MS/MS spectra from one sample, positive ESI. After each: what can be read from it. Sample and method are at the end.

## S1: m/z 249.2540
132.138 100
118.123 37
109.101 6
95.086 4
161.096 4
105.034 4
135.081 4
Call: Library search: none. Formula: undetermined. By mass alone: 132.138 C7H18NO+, 118.123 C6H16NO+. tR 28.3 min.

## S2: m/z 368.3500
340.358 100 C22H46NO+ loss of CO
309.279 49 C20H37O2+ loss of C3H9N
368.354 24 C23H46NO2+ precursor
95.086 4 C7H11+
Call: Best ion formula, uncertain: C23H46NO2+. Estimated probability 0.81. tR 28.5 min.

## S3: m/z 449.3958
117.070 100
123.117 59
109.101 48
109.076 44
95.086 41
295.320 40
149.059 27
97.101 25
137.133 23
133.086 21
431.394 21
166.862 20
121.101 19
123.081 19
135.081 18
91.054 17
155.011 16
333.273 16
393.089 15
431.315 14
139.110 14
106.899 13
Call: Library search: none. Formula: undetermined. By mass alone: 137.133 C10H17+, 123.117 C9H15+, 123.081 C8H11O+, 121.101 C9H13+, 117.070 C9H9+, 109.101 C8H13+, 109.076 C6H9N2+, 97.101 C7H13+, 95.086 C7H11+, 91.054 C7H7+. tR 28.5 min.

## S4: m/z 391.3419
149.024 100
131.070 65 C6H11O3+
149.081 50 C6H13O4+
167.092 28 C6H15O5+
133.086 27
93.055 20 C3H9O3+
115.076 17 C6H11O2+
119.070 16 C5H11O3+
101.060 16 C5H9O2+
97.101 13 C7H13+
111.117 8 C8H15+
167.034 7
109.101 6 C8H13+
95.086 6 C7H11+
123.117 6 C9H15+
251.048 6
103.075 5 C5H11O2+
105.055 4 C4H9O3+
163.150 4
Call: Ion C22H47O5+, likely [M+H]+ of C22H46O5; structure open. Estimated probability 0.97. tR 28.5 min.
Ranked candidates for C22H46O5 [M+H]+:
CC(C)CCCC(C)CCCC(C)CCCOCC(O)COCC(O)CO (0.26)
3-(3-hexadecoxy-2-hydroxypropoxy)propane-1,2-diol, CCCCCCCCCCCCCCCCOCC(O)COCC(O)CO (0.14)
other (0.60)

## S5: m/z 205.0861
135.081 100 C9H11O+ loss of C3H2O2
149.096 15 C10H13O+ loss of C2O2
121.101 12 C9H13+ loss of C3O3
163.111 11
149.132 10
163.013 8
135.116 8
187.111 7
163.147 7
177.127 6
145.100 5
120.966 4
177.092 4 C11H13O2+ loss of CO
107.049 4 C7H7O+ loss of C5H6O2
Call: Best ion formula, uncertain: C12H13O3+. Estimated probability 0.71. tR 28.7 min.

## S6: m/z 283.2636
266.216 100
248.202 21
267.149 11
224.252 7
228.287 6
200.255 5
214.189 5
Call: Ion formula C18H35O2+; adduct and structure open. This scan alone may not settle the call. Some main peaks are unassigned, so the spectrum may be mixed. tR 28.8 min.

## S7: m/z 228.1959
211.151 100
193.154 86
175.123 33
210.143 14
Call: Ion formula C13H26NO2+; adduct and structure open. This scan alone may not settle the call. Some main peaks are unassigned, so the spectrum may be mixed. tR 28.8 min.

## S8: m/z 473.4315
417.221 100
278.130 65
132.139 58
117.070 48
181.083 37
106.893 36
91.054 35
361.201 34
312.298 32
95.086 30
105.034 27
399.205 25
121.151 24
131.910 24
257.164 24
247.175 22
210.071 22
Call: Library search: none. Formula: undetermined. By mass alone: 132.139 C7H18NO+, 117.070 C9H9+, 95.086 C7H11+, 91.054 C7H7+. tR 28.8 min.

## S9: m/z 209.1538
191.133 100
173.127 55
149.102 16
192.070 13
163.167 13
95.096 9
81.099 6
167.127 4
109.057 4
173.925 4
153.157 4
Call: Ion formula C13H21O2+; adduct and structure open. This scan alone may not settle the call. Some main peaks are unassigned, so the spectrum may be mixed. tR 29.0 min.

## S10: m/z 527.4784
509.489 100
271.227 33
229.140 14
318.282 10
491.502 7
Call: Ion formula C31H63N2O4+; adduct and structure open. This scan alone may not settle the call. Some main peaks are unassigned, so the spectrum may be mixed. tR 29.2 min.

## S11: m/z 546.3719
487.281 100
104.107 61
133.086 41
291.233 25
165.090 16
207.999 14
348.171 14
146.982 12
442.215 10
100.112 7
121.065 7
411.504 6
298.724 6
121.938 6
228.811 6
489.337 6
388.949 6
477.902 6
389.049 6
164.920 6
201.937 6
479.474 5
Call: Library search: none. Formula: undetermined. By mass alone: 121.065 C8H9O+, 104.107 C5H14NO+, 100.112 C6H14N+. tR 29.3 min.

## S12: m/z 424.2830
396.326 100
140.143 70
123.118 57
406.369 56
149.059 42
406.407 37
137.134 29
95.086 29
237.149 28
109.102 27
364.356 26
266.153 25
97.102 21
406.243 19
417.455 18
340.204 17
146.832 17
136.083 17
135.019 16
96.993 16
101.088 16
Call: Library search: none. Formula: undetermined. By mass alone: 140.143 C9H18N+, 137.134 C10H17+, 123.118 C9H15+, 109.102 C8H13+, 97.102 C7H13+, 95.086 C7H11+. tR 29.3 min.

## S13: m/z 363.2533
149.024 100 C8H5O3+
109.101 22 C8H13+
123.117 22 C9H15+
363.257 19 C22H35O4+ precursor
95.086 17 C7H11+
345.317 15
135.117 12 C10H15+
111.117 10 C8H15+
137.133 10 C10H17+
123.081 10 C8H11O+
163.148 10 C12H19+
97.101 9 C7H13+
121.101 9 C9H13+
153.091 9 C9H13O2+
149.133 9 C11H17+
181.122 8 C11H17O2+
137.096 6 C9H13O+
251.199 6
209.155 6 C13H21O2+
107.086 6 C8H11+
237.187 6 C15H25O2+
125.133 5 C9H17+
Call: Ion C22H35O4+, likely [M+H]+ of C22H34O4; structure open. Estimated probability 0.87. tR 29.3 min.

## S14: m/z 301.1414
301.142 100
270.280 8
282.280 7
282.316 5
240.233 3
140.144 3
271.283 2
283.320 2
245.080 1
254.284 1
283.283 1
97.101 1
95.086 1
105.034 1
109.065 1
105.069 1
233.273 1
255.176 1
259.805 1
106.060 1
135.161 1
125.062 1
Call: Ion formula C16H22NaO4+; adduct and structure open. This ion alone may not settle the call. tR 29.4 min.

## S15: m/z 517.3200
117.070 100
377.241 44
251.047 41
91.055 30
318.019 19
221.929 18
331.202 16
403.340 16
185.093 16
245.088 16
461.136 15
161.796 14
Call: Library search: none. Formula: undetermined. By mass alone: 117.070 C9H9+, 91.055 C7H7+. tR 29.4 min.

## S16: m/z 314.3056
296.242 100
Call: Best ion formula, uncertain: C19H40NO2+. Some main peaks are unassigned, so the spectrum may be mixed. tR 29.6 min.

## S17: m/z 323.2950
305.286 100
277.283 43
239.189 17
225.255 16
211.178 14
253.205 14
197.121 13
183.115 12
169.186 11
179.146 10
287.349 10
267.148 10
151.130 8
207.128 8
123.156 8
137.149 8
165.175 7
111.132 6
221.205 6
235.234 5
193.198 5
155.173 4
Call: Best ion formula, uncertain: C21H39O2+. Some main peaks are unassigned, so the spectrum may be mixed. tR 29.7 min.

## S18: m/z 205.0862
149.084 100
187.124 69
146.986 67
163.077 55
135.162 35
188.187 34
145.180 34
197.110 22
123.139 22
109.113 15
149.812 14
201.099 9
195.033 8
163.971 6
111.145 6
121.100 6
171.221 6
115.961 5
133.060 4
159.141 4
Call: Best ion formula, uncertain: C12H13O3+. This scan alone may not settle the call. Some main peaks are unassigned, so the spectrum may be mixed. tR 29.8 min.

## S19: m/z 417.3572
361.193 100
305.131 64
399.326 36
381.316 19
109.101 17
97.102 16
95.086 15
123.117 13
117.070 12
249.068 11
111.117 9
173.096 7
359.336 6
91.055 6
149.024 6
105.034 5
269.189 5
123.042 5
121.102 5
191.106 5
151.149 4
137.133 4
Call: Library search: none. Formula: undetermined. By mass alone: 123.117 C9H15+, 117.070 C9H9+, 111.117 C8H15+, 109.101 C8H13+, 97.102 C7H13+, 95.086 C7H11+, 91.055 C7H7+. tR 29.8 min.

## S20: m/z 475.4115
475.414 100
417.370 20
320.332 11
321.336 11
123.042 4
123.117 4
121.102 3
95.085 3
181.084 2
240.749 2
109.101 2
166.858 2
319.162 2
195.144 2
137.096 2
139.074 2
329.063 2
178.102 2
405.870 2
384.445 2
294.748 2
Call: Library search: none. Formula: undetermined. By mass alone: 123.117 C9H15+, 121.102 C9H13+, 109.101 C8H13+, 95.085 C7H11+. tR 29.8 min.

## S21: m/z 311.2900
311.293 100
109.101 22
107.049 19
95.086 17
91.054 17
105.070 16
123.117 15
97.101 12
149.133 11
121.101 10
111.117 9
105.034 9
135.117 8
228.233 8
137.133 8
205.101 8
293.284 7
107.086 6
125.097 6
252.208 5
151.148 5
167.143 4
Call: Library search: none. Formula: undetermined. By mass alone: 111.117 C8H15+, 109.101 C8H13+, 107.086 C8H11+, 105.070 C8H9+, 97.101 C7H13+, 95.086 C7H11+, 91.054 C7H7+. tR 29.9 min.

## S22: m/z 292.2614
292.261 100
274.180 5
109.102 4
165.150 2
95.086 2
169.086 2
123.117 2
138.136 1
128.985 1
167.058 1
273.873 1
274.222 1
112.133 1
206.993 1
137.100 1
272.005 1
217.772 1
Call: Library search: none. Formula: undetermined. tR 30.4 min.

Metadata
Organism: Homo sapiens
Instrument: LTQ Orbitrap Velos
Time: 0 h
Material: primary human airway epithelial cells
Treatment: mock infection
Extract: MPLEx chloroform/methanol, lipid phase
Method: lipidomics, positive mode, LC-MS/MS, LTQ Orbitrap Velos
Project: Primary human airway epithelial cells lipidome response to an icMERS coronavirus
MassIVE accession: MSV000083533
